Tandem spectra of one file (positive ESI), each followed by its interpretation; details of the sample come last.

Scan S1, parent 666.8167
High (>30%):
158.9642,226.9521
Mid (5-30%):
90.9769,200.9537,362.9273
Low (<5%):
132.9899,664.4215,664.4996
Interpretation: Likely inorganic or metal-containing ion. (p = 0.80). Elutes at 665 s.

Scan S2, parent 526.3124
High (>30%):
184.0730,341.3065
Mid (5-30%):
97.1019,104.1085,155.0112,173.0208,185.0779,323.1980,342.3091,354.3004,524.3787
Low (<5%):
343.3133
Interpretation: A weak lead: LPS 18:0, C24H48NO9P, [M+H]+. (p = 0.57). Elutes at 470 s.
Peaks: m/z 97.1019 C7H13+; m/z 155.0112 C3H8O5P+; m/z 173.0208 C3H10O6P+; m/z 184.0730 C5H15NO4P+; m/z 323.1980 C15H32O5P+; m/z 341.3065 C21H41O3+; m/z 354.3004 C21H40NO3+

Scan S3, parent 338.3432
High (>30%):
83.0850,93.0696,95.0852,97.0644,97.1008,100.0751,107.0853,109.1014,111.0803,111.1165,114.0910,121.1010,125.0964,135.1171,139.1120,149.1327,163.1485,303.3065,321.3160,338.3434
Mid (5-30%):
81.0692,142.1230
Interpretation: Ion C22H44NO+, likely [M+H]+ of C22H43NO; structure open. (p = 0.97). Elutes at 577 s.
Peaks: m/z 81.0692 C6H9+; m/z 83.0850 C6H11+; m/z 93.0696 C7H9+; m/z 95.0852 C7H11+; m/z 97.0644 C6H9O+; m/z 97.1008 C7H13+; m/z 100.0751 C5H10NO+; m/z 107.0853 C8H11+; m/z 109.1014 C8H13+; m/z 111.0803 C7H11O+; m/z 111.1165 C8H15+; m/z 114.0910 C6H12NO+; m/z 121.1010 C9H13+; m/z 125.0964 C8H13O+; m/z 135.1171 C10H15+; m/z 139.1120 C9H15O+; m/z 142.1230 C8H16NO+; m/z 149.1327 C11H17+; m/z 163.1485 C12H19+; m/z 321.3160 C22H41O+ loss of NH3; m/z 338.3434 C22H44NO+ precursor

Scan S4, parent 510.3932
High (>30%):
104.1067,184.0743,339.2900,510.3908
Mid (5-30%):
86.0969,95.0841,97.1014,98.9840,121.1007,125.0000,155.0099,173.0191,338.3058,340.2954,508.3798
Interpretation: Ion formula C26H57NO6P+; adduct and structure open. Elutes at 454 s.

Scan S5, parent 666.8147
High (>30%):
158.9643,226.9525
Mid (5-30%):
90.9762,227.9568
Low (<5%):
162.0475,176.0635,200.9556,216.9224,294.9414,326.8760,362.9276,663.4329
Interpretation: Likely inorganic or metal-containing ion. (p = 0.80). Elutes at 666 s.

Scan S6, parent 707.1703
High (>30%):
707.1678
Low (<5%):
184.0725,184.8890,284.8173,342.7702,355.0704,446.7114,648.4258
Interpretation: Likely siloxane background ion. This scan alone may not settle the call. (p = 0.93). Elutes at 592 s.

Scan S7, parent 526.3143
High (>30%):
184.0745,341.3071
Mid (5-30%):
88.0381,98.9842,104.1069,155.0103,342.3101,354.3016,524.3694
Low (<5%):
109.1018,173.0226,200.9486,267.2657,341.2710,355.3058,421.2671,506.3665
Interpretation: Ion formula C24H49NO9P+; adduct and structure open. This scan alone may not settle the call. Elutes at 460 s.

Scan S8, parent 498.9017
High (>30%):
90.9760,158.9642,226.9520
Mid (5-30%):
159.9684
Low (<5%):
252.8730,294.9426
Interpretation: Likely salt cluster ion: C7H3O10F6Na6+. (p = 0.96). Elutes at 676 s.

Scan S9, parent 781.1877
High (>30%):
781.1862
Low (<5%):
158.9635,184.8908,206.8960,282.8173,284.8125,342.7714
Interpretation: Likely siloxane background ion. This scan alone may not settle the call. (p = 0.93). Elutes at 622 s.

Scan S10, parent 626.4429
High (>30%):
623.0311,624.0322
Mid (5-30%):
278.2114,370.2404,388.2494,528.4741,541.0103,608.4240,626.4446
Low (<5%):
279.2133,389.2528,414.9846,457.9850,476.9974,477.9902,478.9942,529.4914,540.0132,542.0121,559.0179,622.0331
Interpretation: Best ion formula, uncertain: C33H65NNaO6S+. This ion alone may not settle the call. Much of the strong signal is not assigned to this ion. Elutes at 540 s.

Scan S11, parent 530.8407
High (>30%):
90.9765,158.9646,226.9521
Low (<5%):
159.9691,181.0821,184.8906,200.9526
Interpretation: Likely salt cluster ion: C5H9O12Cl2Na7K+. (p = 0.85). Elutes at 662 s.

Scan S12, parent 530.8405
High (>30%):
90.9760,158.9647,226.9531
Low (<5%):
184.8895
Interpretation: Likely salt cluster ion: C5H9O12Cl2Na7K+. (p = 0.85). Elutes at 663 s.

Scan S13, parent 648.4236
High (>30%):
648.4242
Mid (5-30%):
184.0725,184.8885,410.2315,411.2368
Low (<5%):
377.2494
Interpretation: A weak lead: PC 25:1;O2, C33H64NO10P, [M+H-H2O]+. (p = 0.62). Elutes at 522 s.
Peaks: m/z 184.0725 C5H15NO4P+; m/z 410.2315 C18H37NO7P+; m/z 648.4242 C33H63NO9P+ precursor

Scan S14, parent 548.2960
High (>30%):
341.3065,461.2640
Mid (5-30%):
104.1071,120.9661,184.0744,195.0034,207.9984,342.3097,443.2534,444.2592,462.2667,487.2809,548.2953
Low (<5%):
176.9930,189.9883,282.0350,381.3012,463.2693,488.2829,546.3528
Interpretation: A weak lead: LPS 18:0, C24H48NO9P, [M+Na]+. (p = 0.60). Elutes at 441 s.
Peaks: m/z 104.1071 C5H14NO+; m/z 176.9930 C3H7NaO5P+; m/z 189.9883 C3H6NNaO5P+; m/z 195.0034 C3H9NaO6P+; m/z 207.9984 C3H8NNaO6P+; m/z 341.3065 C21H41O3+; m/z 381.3012 C23H41O4+; m/z 487.2809 C23H45NaO7P+ loss of CH3NO2; m/z 548.2953 C24H48NNaO9P+ precursor

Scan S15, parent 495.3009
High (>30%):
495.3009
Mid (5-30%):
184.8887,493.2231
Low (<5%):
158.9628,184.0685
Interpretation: Best ion formula, uncertain: C33H39N2O2+. This scan alone may not settle the call. Elutes at 569 s.

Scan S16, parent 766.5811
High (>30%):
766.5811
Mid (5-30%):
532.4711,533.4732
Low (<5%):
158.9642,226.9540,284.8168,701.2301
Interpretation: A weak lead: HexCer 36:1;O3, C42H81NO9, [M+Na]+. This ion alone may not settle the call. (p = 0.55). Elutes at 629 s.

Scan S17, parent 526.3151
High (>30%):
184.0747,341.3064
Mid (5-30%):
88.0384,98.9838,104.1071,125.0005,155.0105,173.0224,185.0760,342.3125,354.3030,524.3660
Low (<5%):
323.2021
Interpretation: A weak lead: LPS 18:0, C24H48NO9P, [M+H]+. (p = 0.57). Elutes at 471 s.
Peaks: m/z 88.0384 C3H6NO2+; m/z 98.9838 H4O4P+; m/z 104.1071 C5H14NO+; m/z 125.0005 C2H6O4P+; m/z 155.0105 C3H8O5P+; m/z 184.0747 C12H10NO+; m/z 341.3064 C21H41O3+

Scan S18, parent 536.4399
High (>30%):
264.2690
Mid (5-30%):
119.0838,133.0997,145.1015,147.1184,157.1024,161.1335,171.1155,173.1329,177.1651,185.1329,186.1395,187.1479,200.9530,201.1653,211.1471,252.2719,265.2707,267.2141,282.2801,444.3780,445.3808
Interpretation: By mass alone: 173.1329 C13H17+, 145.1015 C11H13+. Elutes at 667 s.

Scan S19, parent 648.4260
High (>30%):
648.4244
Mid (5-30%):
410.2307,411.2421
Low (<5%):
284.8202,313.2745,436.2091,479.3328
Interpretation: Tentative formulas, best first: C32H62N3O8S+ 0.20. Elutes at 553 s.

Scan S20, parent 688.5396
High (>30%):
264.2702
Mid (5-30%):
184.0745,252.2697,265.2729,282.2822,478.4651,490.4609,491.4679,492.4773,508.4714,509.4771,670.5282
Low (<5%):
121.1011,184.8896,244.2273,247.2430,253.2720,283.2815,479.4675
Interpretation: Ion formula C38H74NO9+; adduct and structure open. Elutes at 551 s.

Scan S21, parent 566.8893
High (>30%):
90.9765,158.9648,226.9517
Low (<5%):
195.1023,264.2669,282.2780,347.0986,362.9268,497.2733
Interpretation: Likely inorganic or metal-containing ion. (p = 0.80). Elutes at 675 s.

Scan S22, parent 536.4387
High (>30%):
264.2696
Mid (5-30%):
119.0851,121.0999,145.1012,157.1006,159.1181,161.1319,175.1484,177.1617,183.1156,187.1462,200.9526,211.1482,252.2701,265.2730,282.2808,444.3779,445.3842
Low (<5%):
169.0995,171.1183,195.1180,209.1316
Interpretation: By mass alone: 161.1319 C12H17+, 157.1006 C12H13+, 145.1012 C11H13+, 119.0851 C9H11+. Elutes at 674 s.

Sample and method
Sample origin: Kyphosus vaigiensis
Instrument: maXis
Preparation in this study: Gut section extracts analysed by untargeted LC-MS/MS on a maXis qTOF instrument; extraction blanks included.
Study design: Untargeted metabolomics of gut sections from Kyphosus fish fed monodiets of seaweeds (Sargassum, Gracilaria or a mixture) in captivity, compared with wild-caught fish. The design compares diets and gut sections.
Sample: treatment: Sargassum diet; material: pyloric caeca; setting: farmed
Study: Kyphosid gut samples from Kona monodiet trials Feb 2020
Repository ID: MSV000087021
